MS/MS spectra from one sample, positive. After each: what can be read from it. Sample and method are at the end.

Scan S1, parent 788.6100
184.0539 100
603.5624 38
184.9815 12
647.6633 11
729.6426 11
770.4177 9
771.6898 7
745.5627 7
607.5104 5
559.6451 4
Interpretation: Best ion formula, uncertain: C44H87NO8P+. A better scan would help confirm this. Retention time: 80.8 min.

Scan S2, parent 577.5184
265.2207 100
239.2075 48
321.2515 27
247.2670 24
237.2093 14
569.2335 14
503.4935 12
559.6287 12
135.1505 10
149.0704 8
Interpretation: Best ion formula, uncertain: C37H69O4+. A better scan would help confirm this. Some main peaks are unassigned, so the spectrum may be mixed. Retention time: 81.0 min.

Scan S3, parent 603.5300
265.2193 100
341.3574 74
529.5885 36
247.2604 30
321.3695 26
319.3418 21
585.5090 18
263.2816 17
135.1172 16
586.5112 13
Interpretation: Best ion formula, uncertain: C39H71O4+. A better scan would help confirm this. Some main peaks are unassigned, so the spectrum may be mixed. Retention time: 81.0 min.

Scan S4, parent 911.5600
651.6269 100 C42H83O4+
283.0042 31
629.6564 13
650.7234 6
627.3897 4
286.8762 4
649.5530 4
509.3256 3
669.5953 2
893.4739 2
Interpretation: Probably PI 38:3, C47H85O13P, as [M+Na]+. A better scan would help confirm this. Retention time: 81.1 min.

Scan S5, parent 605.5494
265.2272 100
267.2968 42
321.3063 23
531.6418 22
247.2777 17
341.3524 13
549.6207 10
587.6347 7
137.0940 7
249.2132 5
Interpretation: Best ion formula, uncertain: C39H73O4+. A better scan would help confirm this. Some main peaks are unassigned, so the spectrum may be mixed. Retention time: 81.2 min.

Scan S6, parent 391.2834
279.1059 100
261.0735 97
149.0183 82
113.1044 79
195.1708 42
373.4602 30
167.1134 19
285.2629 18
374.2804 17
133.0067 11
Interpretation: Best ion formula, uncertain: C24H39O4+. Some main peaks are unassigned, so the spectrum may be mixed. Retention time: 81.4 min.

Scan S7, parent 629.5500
341.3037 100 C21H41O3+
342.3073 35
343.2703 21
345.3313 20
271.2737 9
612.4826 9
289.2735 5 C17H37O3+
395.3610 4
555.7007 4
267.2932 3
Interpretation: Best ion formula, uncertain: C41H73O4+. Retention time: 81.5 min.

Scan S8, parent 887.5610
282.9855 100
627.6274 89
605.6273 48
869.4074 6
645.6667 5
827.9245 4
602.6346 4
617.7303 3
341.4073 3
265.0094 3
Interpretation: Best ion formula, uncertain: C47H84O13P+. A better scan would help confirm this. Retention time: 81.7 min.

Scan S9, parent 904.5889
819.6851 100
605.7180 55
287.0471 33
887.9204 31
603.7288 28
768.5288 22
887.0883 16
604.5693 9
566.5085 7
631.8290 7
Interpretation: Best ion formula, uncertain: C47H87NO13P+. Some main peaks are unassigned, so the spectrum may be mixed. Retention time: 81.7 min.

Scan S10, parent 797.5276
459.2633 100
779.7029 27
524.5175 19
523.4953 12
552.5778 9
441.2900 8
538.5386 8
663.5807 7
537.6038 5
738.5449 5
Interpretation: Best ion formula, uncertain: C42H79NaO10P+. A better scan would help confirm this. Retention time: 81.8 min.

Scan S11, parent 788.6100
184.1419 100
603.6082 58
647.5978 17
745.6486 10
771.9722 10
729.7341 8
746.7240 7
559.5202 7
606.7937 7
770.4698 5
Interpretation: Best ion formula, uncertain: C44H87NO8P+. A better scan would help confirm this. Retention time: 81.9 min.

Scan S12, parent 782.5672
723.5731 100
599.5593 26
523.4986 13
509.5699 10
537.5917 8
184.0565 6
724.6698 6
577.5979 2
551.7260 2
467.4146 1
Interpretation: Best ion formula, uncertain: C44H81NO8P+. Retention time: 82.0 min.

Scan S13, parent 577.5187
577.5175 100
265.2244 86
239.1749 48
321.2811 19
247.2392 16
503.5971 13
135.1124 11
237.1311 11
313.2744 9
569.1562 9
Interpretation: Composition C37H69O4+; not identified further. A better scan would help confirm this. Some main peaks are unassigned, so the spectrum may be mixed. Retention time: 82.1 min.

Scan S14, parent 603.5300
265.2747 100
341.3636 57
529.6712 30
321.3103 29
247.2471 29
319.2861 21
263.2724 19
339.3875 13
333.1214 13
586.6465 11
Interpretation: Composition C39H71O4+; not identified further. A better scan would help confirm this. Some main peaks are unassigned, so the spectrum may be mixed. Retention time: 82.1 min.

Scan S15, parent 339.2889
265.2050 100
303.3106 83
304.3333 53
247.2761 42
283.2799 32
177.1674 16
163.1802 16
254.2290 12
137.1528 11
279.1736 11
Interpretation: Composition C21H39O3+; not identified further. A better scan would help confirm this. Some main peaks are unassigned, so the spectrum may be mixed. Retention time: 82.1 min.

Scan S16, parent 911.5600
651.5944 100 C41H79O5+
282.9757 38
629.6041 16 C46H77+
650.7033 9
649.6368 6
627.5767 6
669.6848 3
893.3636 3
652.3951 3
443.3052 2
Interpretation: Probably PI 40:6, C49H83O13P, as [M+H]+. A better scan would help confirm this. Retention time: 82.2 min.

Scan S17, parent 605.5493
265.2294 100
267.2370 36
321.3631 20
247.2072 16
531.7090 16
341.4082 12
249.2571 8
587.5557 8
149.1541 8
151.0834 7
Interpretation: Composition C39H73O4+; not identified further. A better scan would help confirm this. Some main peaks are unassigned, so the spectrum may be mixed. Retention time: 82.2 min.

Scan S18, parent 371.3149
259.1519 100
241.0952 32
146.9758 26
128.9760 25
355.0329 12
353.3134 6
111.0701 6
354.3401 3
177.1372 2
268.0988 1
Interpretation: Composition C22H43O4+; not identified further. A better scan would help confirm this. Some main peaks are unassigned, so the spectrum may be mixed. Retention time: 82.3 min.

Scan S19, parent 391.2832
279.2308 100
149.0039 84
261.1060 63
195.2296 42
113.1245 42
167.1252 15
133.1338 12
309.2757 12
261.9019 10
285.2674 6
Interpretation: Best ion formula, uncertain: C24H39O4+. Some main peaks are unassigned, so the spectrum may be mixed. Retention time: 82.4 min.

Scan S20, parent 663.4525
495.2650 100 C30H40O4P+
551.3278 58 C34H48O4P+
439.2031 19 C26H32O4P+
607.3940 11 C38H56O4P+
95.0854 5 C7H11+
109.1012 3
327.0398 3
186.1124 3
351.2220 3
190.1016 3
Interpretation: Likely Tris(2,4-di-tert-butylphenyl)phosphate, CC(C)(C)c1ccc(OP(=O)(Oc2ccc(C(C)(C)C)cc2C(C)(C)C)Oc2ccc(C(C)(C)C)cc2C(C)(C)C)c(C(C)(C)C)c1 or a close isomer (C42H63O4P, [M+H]+). Class: Organic phosphoric acids and derivatives. Retention time: 82.6 min.
Chance of each structure for C42H63O4P [M+H]+: 43% Tris(2,4-di-tert-butylphenyl)phosphate, CC(C)(C)c1ccc(OP(=O)(Oc2ccc(C(C)(C)C)cc2C(C)(C)C)Oc2ccc(C(C)(C)C)cc2C(C)(C)C)c(C(C)(C)C)c1; 4% tris(3,5-ditert-butylphenyl) phosphate, CC(C)(C)c1cc(OP(=O)(Oc2cc(C(C)(C)C)cc(C(C)(C)C)c2)Oc2cc(C(C)(C)C)cc(C(C)(C)C)c2)cc(C(C)(C)C)c1; 53% none of these

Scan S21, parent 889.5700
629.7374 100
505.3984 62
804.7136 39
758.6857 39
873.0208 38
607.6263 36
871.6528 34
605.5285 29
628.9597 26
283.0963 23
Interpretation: Best ion formula, uncertain: C47H84O13P+. What was isolated is the M+2 isotope of that ion. Retention time: 82.7 min.

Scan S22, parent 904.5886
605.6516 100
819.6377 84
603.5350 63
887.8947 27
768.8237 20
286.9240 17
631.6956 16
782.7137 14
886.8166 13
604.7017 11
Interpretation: Best ion formula, uncertain: C47H87NO13P+. A better scan would help confirm this. Retention time: 82.7 min.

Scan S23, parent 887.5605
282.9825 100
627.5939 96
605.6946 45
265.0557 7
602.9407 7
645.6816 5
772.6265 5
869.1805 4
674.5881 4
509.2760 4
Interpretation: Best ion formula, uncertain: C47H84O13P+. A better scan would help confirm this. Retention time: 82.8 min.

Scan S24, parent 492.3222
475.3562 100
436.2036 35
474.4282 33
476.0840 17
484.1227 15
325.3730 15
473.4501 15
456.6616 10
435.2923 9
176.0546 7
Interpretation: Best ion formula, uncertain: C28H47NO4P+. This ion alone may not settle the call. Some main peaks are unassigned, so the spectrum may be mixed. Retention time: 82.9 min.

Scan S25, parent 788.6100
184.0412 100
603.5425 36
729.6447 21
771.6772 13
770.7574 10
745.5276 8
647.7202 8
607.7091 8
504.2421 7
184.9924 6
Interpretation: Best ion formula, uncertain: C44H87NO8P+. A better scan would help confirm this. Retention time: 83.0 min.

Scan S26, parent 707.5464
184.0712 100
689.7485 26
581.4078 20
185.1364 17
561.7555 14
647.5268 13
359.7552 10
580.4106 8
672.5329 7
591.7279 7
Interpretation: Best ion formula, uncertain: C41H76N2O5P+. Retention time: 83.0 min.

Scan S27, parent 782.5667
723.5278 100 C40H77NaO7P+
599.5472 24
509.5500 18
523.4734 12 C33H63O4+
537.5020 11 C36H66NaO+
724.4907 6 C38H72NNaO8P+
183.9559 6
495.4940 4 C36H63+
565.6597 2
764.6888 2
Interpretation: [M+Na]+ of PC 34:1, C42H82NO8P. A better scan would help confirm this. Retention time: 83.0 min.

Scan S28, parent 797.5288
459.3003 100 C26H45NaO3P+
779.6357 27
524.5495 15
552.6078 10
538.6323 8
523.6110 8
441.2919 7
663.5521 7
551.5767 6 C37H75O2+
537.5070 6
Interpretation: Likely formula C42H79O10P ([M+Na]+, ion C42H79NaO10P+). Class: Glycerophospholipids. A better scan would help confirm this. Retention time: 83.0 min.

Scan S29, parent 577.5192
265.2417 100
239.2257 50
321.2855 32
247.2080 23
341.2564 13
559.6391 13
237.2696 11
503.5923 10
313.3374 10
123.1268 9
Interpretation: Composition C37H69O4+; not identified further. A better scan would help confirm this. Some main peaks are unassigned, so the spectrum may be mixed. Retention time: 83.1 min.

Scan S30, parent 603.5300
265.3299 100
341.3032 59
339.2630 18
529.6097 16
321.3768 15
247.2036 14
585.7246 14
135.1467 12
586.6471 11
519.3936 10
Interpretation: Composition C39H71O4+; not identified further. A better scan would help confirm this. Some main peaks are unassigned, so the spectrum may be mixed. Retention time: 83.2 min.

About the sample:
Sample origin: Homo sapiens
Acquired on: LTQ Orbitrap Velos
Preparation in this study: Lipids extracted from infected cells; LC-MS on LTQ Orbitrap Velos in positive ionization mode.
Method: lipidomics, positive ionization, LTQ Orbitrap Velos
Time: 48 h post-infection
Dose: MOI 5
Strain: 2B4
Material: cells
Treatment: icSARS-CoV infection
Data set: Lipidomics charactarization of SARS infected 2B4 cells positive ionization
Tags: proteomics
